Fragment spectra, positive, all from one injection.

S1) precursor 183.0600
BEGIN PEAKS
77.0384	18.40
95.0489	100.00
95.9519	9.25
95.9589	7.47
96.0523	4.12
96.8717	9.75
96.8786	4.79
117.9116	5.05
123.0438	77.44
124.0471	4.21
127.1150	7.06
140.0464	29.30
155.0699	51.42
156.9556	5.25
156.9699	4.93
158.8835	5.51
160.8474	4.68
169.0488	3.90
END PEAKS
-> By mass alone: 95.0489 C6H7O+, 77.0384 C6H5+. No confident formula. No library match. Observed at 8.3 min.

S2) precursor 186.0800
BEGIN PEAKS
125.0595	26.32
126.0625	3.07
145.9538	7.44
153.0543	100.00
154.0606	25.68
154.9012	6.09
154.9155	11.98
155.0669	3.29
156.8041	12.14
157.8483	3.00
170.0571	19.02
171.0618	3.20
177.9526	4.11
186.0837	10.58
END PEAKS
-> No confident formula. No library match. Observed at 8.3 min.

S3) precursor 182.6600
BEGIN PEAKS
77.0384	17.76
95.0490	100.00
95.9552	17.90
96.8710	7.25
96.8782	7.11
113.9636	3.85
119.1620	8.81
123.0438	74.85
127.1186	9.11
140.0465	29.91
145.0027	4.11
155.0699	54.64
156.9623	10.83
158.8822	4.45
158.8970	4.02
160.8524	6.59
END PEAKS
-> No confident formula. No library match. Observed at 8.3 min.

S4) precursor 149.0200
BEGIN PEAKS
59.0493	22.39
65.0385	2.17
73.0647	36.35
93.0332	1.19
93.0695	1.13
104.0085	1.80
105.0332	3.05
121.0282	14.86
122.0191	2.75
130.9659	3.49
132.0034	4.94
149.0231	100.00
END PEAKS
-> By mass alone: 65.0385 C5H5+. No confident formula. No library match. Observed at 8.3 min.

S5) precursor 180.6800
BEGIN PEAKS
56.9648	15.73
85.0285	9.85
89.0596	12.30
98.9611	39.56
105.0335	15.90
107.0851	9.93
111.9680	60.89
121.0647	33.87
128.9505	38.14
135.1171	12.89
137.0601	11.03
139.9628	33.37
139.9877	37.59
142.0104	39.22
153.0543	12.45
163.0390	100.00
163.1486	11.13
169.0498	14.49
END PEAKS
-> No confident formula. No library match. Observed at 8.3 min.

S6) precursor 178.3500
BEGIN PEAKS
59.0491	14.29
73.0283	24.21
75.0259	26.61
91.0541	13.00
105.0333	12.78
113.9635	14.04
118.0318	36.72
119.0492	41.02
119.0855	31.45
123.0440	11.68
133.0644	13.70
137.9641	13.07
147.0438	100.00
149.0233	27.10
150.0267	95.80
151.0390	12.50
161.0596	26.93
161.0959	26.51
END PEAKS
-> No confident formula. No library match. Observed at 8.4 min.

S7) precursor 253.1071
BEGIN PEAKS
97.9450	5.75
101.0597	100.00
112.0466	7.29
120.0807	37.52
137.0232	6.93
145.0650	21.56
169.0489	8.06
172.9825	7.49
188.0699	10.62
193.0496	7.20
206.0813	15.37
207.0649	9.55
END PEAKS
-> By mass alone: 120.0807 C8H10N+, 101.0597 C5H9O2+. Commonly read as 120.0807 (phenylalanine immonium), though other structures fit. No confident formula. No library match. Observed at 8.4 min.

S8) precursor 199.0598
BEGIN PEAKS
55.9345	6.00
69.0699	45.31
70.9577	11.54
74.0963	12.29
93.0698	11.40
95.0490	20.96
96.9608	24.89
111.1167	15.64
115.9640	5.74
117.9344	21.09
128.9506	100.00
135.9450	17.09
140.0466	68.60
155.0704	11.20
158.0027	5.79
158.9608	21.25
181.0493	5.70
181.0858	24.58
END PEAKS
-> Likely formula C9H10O5 ([M+H]+, ion C9H11O5+). Much of the strong signal is not assigned to this ion. Observed at 8.4 min.

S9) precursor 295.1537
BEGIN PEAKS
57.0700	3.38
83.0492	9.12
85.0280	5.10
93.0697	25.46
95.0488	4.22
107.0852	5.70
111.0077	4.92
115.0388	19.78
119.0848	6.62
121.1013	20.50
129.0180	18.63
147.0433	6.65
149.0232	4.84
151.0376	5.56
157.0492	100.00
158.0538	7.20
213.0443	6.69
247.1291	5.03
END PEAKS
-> Likely formula C16H22O5 ([M+H]+, ion C16H23O5+). Confidence 0.85. Observed at 8.4 min.
Assigned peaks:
83.0492 = C5H7O+
85.0280 = C4H5O2+
93.0697 = C7H9+
95.0488 = C6H7O+
107.0852 = C8H11+ (loss of C8H12O5)
111.0077 = C5H3O3+ (loss of C11H20O2)
115.0388 = C5H7O3+ (loss of C11H16O2)
119.0848 = C9H11+ (loss of C7H12O5)
121.1013 = C9H13+ (loss of C7H10O5)
129.0180 = C5H5O4+ (loss of C11H18O)
147.0433 = C9H7O2+ (loss of C7H16O3)
149.0232 = C8H5O3+ (loss of C8H18O2)
157.0492 = C7H9O4+ (loss of C9H14O)

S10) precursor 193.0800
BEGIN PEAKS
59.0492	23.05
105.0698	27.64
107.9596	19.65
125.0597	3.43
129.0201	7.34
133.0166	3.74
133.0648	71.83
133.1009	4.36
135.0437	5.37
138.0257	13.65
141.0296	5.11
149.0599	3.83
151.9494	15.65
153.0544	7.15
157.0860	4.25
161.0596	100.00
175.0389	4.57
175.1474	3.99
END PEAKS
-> By mass alone: 105.0698 C8H9+, 59.0492 C3H7O+. No confident formula. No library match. Observed at 8.5 min.

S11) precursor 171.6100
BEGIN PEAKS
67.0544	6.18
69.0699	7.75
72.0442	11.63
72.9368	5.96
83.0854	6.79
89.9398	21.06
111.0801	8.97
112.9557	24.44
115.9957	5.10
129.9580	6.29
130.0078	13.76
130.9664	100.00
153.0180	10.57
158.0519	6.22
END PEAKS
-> No confident formula. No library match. Observed at 8.5 min.

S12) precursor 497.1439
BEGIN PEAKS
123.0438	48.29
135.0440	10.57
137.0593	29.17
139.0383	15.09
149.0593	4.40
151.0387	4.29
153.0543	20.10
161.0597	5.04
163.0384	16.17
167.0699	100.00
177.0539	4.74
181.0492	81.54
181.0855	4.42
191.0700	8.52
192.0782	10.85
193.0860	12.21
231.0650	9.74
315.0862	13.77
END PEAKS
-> Tentative composition C26H25O10+. Confidence 0.51. Observed at 8.5 min.
Assigned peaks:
123.0438 = C7H7O2+
135.0440 = C8H7O2+
137.0593 = C8H9O2+
139.0383 = C7H7O3+
149.0593 = C9H9O2+
151.0387 = C8H7O3+
153.0543 = C8H9O3+
161.0597 = C10H9O2+
163.0384 = C9H7O3+
167.0699 = C9H11O3+
177.0539 = C10H9O3+
181.0492 = C9H9O4+
181.0855 = C10H13O3+
191.0700 = C11H11O3+
192.0782 = C11H12O3+•
193.0860 = C11H13O3+
231.0650 = C13H11O4+
315.0862 = C17H15O6+ (loss of C9H10O4)

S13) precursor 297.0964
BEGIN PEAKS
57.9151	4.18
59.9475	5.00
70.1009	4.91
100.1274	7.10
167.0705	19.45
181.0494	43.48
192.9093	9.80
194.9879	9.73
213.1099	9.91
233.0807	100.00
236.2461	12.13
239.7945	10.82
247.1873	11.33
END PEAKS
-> Likely formula C14H16O7 ([M+H]+, ion C14H17O7+). This scan alone may not settle the call. Confidence 0.89. Observed at 8.6 min.
Assigned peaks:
167.0705 = C9H11O3+ (loss of C5H6O4)
181.0494 = C9H9O4+ (loss of C5H8O3)
233.0807 = C13H13O4+ (loss of CH2O2 + H2O)

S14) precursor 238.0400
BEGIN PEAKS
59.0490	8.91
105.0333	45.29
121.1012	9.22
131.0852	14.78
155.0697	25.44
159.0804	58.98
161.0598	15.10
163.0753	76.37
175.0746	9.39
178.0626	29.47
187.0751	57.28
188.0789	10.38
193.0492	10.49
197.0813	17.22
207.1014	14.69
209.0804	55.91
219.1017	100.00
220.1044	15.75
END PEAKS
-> No confident formula. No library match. Observed at 8.6 min.

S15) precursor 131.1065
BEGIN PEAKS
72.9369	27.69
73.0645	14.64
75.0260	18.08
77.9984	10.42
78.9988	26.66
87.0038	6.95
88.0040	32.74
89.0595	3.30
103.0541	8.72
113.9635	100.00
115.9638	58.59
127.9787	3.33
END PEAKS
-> Tentative composition C7H15O2+. This scan alone may not settle the call. Much of the strong signal is not assigned to this ion. Observed at 8.6 min.

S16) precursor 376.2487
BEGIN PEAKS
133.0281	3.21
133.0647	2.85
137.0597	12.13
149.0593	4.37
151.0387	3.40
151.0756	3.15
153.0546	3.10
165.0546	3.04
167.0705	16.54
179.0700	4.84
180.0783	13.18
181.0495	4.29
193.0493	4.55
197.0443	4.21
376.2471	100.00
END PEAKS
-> Ranked ion formulas (unconfirmed): C22H34NO4+ 0.56. If C22H34NO4+: fragment formulas: 193.0493 C10H9O4+, 181.0495 C9H9O4+, 179.0700 C10H11O3+, 167.0705 C9H11O3+, 165.0546 C9H9O3+, 153.0546 C8H9O3+, 151.0756 C9H11O2+, 151.0387 C8H7O3+, 149.0593 C9H9O2+, 137.0597 C8H9O2+, 133.0647 C9H9O+, 133.0281 C8H5O2+. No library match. Observed at 8.8 min.

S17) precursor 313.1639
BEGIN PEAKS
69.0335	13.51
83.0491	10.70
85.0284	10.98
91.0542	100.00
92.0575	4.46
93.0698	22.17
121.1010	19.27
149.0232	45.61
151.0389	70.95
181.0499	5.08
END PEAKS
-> Likely formula C16H24O6 ([M+H]+, ion C16H25O6+). Confidence 0.85. Observed at 8.8 min.
Assigned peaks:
69.0335 = C4H5O+
83.0491 = C5H7O+
85.0284 = C4H5O2+
91.0542 = C7H7+
93.0698 = C7H9+
121.1010 = C9H13+ (loss of C7H12O6)
149.0232 = C8H5O3+ (loss of C8H20O3)
151.0389 = C8H7O3+ (loss of C8H18O3)
181.0499 = C9H9O4+ (loss of C7H16O2)

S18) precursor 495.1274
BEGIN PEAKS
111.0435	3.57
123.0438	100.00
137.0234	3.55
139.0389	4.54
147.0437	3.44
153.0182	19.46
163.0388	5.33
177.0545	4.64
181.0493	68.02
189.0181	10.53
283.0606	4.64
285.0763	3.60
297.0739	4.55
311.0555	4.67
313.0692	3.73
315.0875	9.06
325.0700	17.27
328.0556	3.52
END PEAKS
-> Tentative composition C26H23O10+. Confidence 0.83. Observed at 8.9 min.
Assigned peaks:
123.0438 = C7H7O2+
139.0389 = C7H7O3+
153.0182 = C7H5O4+
163.0388 = C9H7O3+
177.0545 = C10H9O3+
181.0493 = C9H9O4+
283.0606 = C16H11O5+
311.0555 = C17H11O6+ (loss of C9H12O4)
325.0700 = C18H13O6+ (loss of C8H10O4)

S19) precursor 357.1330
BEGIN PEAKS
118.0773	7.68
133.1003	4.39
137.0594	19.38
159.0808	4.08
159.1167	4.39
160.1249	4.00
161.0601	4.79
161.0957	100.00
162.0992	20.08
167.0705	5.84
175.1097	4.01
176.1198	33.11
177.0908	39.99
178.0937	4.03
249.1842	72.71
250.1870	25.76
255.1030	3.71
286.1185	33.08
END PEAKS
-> Likely formula C20H20O6 ([M+H]+, ion C20H21O6+). Confidence 0.77. Observed at 8.9 min.
Assigned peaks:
133.1003 = C10H13+
137.0594 = C8H9O2+
159.0808 = C11H11O+ (loss of C9H10O5)
159.1167 = C12H15+ (loss of C8H6O6)
161.0601 = C10H9O2+ (loss of C10H12O4)
161.0957 = C11H13O+ (loss of C9H8O5)
167.0705 = C9H11O3+ (loss of C11H10O3)
176.1198 = C12H16O+•
177.0908 = C11H13O2+ (loss of C9H8O4)
286.1185 = C17H18O4+•
Possible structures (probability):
Conidendrin, COc1cc(C2c3cc(O)c(OC)cc3CC3C(=O)OCC32)ccc1O as [M+H]+: 0.37
Acutissimalignan b, COc1cc(C=C2C(=O)OCC2Cc2ccc(O)c(OC)c2)ccc1O as [M+H]+: 0.06
Hydroxymatairesinol, COc1cc(CC2C(=O)OCC2C(O)c2ccc(O)c(OC)c2)ccc1O as [M+H-H2O]+: 0.05
Pluviatolide, COc1cc(CC2C(=O)OCC2Cc2ccc3c(c2)OCO3)ccc1O as [M+H]+: 0.04
Balanophonin, COc1cc(C2Oc3c(OC)cc(C=CC=O)cc3C2CO)ccc1O as [M+H]+: 0.03
not listed: 0.45

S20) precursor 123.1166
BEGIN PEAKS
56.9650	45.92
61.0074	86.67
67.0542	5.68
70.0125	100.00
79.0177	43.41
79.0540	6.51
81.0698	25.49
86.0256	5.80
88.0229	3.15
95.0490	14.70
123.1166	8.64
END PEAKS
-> Tentative composition C9H15+. May be an in-source fragment. Much of the strong signal is not assigned to this ion. Observed at 9.0 min.

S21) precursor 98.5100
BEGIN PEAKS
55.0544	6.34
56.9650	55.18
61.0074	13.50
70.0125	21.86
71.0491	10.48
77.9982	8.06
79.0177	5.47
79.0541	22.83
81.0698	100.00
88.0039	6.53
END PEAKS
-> No confident formula. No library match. Observed at 9.0 min.

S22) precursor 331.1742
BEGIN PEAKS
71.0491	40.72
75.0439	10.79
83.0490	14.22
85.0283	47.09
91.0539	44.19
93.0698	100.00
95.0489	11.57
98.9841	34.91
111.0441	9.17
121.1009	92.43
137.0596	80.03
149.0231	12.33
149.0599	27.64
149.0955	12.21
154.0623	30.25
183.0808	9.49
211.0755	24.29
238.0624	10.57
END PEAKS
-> Likely formula C16H26O7 ([M+H]+, ion C16H27O7+). Confidence 0.70. Observed at 9.1 min.
Assigned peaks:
71.0491 = C4H7O+
75.0439 = C3H7O2+
83.0490 = C5H7O+
85.0283 = C4H5O2+
91.0539 = C7H7+
93.0698 = C7H9+
95.0489 = C6H7O+
111.0441 = C6H7O2+
121.1009 = C9H13+
137.0596 = C8H9O2+ (loss of C8H18O5)
149.0231 = C8H5O3+ (loss of C8H22O4)
149.0599 = C9H9O2+ (loss of C7H18O5)
149.0955 = C10H13O+ (loss of C6H14O6)
154.0623 = C8H10O3+•
183.0808 = C13H11O+ (loss of C3H16O6)

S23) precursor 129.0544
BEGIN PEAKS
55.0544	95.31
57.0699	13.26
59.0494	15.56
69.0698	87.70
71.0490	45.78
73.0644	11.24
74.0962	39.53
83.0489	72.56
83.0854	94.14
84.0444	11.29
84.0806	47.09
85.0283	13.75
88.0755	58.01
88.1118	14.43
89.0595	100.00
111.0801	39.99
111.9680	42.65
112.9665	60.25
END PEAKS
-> Precursor loses CH2O2 to 83.0489, C2H2O3 to 55.0544. By mass alone: 89.0595 C4H9O2+, 85.0283 C4H5O2+, 84.0444 C4H6NO+, 83.0489 C5H7O+, 73.0644 C4H9O+, 71.0490 C4H7O+, 69.0698 C5H9+, 59.0494 C3H7O+, 57.0699 C4H9+, 55.0544 C4H7+. Commonly read as 89.0595 (polyethylene glycol unit), though other structures fit. No confident formula. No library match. Observed at 9.1 min.

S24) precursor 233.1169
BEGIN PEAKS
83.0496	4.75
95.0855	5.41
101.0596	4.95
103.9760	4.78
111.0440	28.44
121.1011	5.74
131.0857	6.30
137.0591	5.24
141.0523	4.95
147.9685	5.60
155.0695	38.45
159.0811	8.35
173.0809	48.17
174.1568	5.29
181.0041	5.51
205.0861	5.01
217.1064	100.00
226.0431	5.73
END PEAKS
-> Precursor loses C6H6 to 155.0695. By mass alone: 131.0857 C10H11+, 121.1011 C9H13+, 111.0440 C6H7O2+, 95.0855 C7H11+. No confident formula. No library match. Observed at 9.1 min.

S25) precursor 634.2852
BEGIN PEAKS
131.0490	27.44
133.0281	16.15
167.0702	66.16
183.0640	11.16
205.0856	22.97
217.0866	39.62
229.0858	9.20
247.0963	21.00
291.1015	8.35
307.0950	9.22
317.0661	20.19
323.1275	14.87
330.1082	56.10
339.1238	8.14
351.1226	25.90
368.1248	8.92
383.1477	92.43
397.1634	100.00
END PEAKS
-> Tentative composition C32H44NO12+. Confidence 0.67. Observed at 9.2 min.
Assigned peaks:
131.0490 = C9H7O+
133.0281 = C8H5O2+
167.0702 = C9H11O3+
183.0640 = C9H11O4+
205.0856 = C12H13O3+
217.0866 = C13H13O3+
229.0858 = C14H13O3+
247.0963 = C14H15O4+
291.1015 = C19H15O3+
307.0950 = C19H15O4+
317.0661 = C16H13O7+
323.1275 = C20H19O4+
330.1082 = C18H18O6+•
351.1226 = C21H19O5+
383.1477 = C22H23O6+
397.1634 = C23H25O6+

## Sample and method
Organisms in the study include: Bacteria, Fungi
Mass spectrometer: Q Exactive Plus
Extract: 50% methanol soak
Material: wood shavings extract
Method: reverse phase LC-MS/MS, Q Exactive Plus
Study: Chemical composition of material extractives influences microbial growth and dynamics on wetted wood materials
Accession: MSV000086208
